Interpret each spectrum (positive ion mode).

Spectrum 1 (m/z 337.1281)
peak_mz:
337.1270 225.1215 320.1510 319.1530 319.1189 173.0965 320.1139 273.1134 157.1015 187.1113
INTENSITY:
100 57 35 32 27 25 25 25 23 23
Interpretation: Probably not a sample metabolite as such: calcium adduct ion, CaC14H23N3O4+. It comes off at 258 s.

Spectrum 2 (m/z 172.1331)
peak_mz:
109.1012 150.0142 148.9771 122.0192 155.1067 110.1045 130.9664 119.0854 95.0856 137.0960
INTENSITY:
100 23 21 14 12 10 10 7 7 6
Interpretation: By mass alone: 155.1067 C9H15O2+, 109.1012 C8H13+, 95.0856 C7H11+. It comes off at 258 s.

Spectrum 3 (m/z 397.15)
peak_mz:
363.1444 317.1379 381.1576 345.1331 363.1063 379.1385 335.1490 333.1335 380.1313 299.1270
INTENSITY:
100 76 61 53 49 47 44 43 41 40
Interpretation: Likely metal adduct ion. It comes off at 259 s.

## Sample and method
Source given for the study: environmental samples
Acquired on: Q Exactive
Preparation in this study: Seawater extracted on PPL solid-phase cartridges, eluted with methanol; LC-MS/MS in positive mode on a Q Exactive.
Extract: PPL solid-phase extraction
Method: positive mode
Material: seawater dissolved organic matter
Dataset: Marine DOM Hawaii K-Bay Survey
